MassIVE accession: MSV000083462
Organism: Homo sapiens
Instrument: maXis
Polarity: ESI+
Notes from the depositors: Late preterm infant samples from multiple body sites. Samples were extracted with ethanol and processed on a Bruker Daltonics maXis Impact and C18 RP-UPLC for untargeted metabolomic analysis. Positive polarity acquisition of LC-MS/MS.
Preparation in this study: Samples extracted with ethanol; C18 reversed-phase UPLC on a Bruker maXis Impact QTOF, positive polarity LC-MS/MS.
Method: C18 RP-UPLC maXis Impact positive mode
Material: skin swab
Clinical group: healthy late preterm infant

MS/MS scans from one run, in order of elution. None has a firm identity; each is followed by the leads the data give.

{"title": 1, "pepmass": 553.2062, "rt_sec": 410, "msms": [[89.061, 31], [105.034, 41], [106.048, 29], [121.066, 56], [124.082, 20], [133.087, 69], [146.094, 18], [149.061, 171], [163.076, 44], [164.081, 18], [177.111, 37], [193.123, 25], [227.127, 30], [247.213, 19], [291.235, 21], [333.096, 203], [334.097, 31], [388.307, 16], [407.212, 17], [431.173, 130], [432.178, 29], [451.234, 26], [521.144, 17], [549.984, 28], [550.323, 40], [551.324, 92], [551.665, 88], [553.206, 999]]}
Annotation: Ion C28H34NaO10+, likely [M+Na]+ of C28H34O10; structure open. This scan alone may not settle the call. (p = 0.70).
Structure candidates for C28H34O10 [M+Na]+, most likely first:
  bis[2-(2-benzoyloxyethoxy)ethyl] hexanedioate, O=C(CCCCC(=O)OCCOCCOC(=O)c1ccccc1)OCCOCCOC(=O)c1ccccc1 0.26
  other 0.74
Annotated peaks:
  89.061 C4H9O2+
  105.034 C7H5O+
  121.066 C8H9O+
  133.087 C6H13O3+
  149.061 C9H9O2+
  163.076 C10H11O2+
  177.111 C8H17O4+
  193.123 C12H17O2+
  407.212 C22H31O7+
  553.206 C28H34NaO10+ precursor

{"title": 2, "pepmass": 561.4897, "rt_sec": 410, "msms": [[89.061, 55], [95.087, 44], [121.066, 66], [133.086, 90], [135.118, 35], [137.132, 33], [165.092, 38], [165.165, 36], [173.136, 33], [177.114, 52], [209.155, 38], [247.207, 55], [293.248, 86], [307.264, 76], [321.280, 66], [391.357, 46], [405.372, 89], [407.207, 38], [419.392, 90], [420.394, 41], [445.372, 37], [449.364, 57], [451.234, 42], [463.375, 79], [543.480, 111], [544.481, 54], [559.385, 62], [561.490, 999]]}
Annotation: Ion formula probably C36H65O4+. (p = 0.78).
Annotated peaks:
  95.087 C7H11+
  121.066 C8H9O+
  135.118 C10H15+
  137.132 C10H17+
  165.092 C10H13O2+
  165.165 C12H21+
  209.155 C13H21O2+
  247.207 C17H27O+
  293.248 C19H33O2+
  307.264 C20H35O2+
  321.280 C21H37O2+
  391.357 C26H47O2+
  405.372 C27H49O2+
  419.392 C28H51O2+
  445.372 C29H49O3+
  449.364 C28H49O4+
  463.375 C29H51O4+
  543.480 C36H63O3+
  561.490 C36H65O4+ precursor

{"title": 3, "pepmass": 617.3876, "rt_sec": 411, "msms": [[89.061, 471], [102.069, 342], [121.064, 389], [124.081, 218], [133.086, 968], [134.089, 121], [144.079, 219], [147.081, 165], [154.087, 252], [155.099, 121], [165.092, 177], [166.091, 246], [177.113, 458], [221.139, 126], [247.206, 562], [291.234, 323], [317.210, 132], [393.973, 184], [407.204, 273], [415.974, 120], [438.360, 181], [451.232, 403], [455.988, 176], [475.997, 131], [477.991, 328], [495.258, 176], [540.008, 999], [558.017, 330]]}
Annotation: Low-mass fragments fit 89.061 C4H9O2+. Possible markers: 89.061 (polyethylene glycol unit).

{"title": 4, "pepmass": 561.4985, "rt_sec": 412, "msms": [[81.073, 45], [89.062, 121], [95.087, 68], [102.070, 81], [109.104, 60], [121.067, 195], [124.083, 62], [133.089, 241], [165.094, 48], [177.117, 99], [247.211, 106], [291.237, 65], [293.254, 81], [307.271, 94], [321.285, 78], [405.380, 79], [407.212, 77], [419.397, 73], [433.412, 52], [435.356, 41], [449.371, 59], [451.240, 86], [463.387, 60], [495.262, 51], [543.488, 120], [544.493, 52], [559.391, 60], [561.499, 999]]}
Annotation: Mass differences fit H2O to 543.488. Low-mass fragments fit 95.087 C7H11+.

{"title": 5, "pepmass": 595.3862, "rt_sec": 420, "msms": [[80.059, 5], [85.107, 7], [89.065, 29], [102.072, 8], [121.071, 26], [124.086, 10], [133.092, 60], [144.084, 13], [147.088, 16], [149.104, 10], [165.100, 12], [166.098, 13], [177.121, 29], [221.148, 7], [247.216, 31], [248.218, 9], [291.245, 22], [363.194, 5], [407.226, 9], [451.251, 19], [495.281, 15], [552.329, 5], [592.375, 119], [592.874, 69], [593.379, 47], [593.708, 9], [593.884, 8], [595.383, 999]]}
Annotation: Ion formula probably C31H56NaO9+. This scan alone may not settle the call.

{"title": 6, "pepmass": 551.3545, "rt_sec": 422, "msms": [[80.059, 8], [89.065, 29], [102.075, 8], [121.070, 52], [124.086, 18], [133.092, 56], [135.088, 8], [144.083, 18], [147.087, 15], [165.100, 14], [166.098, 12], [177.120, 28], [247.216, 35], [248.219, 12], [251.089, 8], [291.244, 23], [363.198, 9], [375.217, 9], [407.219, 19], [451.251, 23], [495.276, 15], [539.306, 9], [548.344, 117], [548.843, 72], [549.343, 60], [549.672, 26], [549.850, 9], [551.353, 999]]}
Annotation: Ion formula probably C29H52NaO8+. This ion alone may not settle the call.

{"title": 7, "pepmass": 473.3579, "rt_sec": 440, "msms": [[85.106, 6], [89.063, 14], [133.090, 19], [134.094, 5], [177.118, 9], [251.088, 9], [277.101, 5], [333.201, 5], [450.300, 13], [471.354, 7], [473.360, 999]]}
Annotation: Ion formula probably C30H49O4+. This scan alone may not settle the call.

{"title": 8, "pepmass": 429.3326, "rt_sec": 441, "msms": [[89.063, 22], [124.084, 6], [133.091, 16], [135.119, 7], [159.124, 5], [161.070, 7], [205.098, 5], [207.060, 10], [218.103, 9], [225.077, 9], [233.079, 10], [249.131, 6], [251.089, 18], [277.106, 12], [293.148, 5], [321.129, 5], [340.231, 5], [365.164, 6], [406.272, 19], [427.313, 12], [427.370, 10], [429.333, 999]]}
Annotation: Ion formula probably C23H45N2O5+. This ion alone may not settle the call.
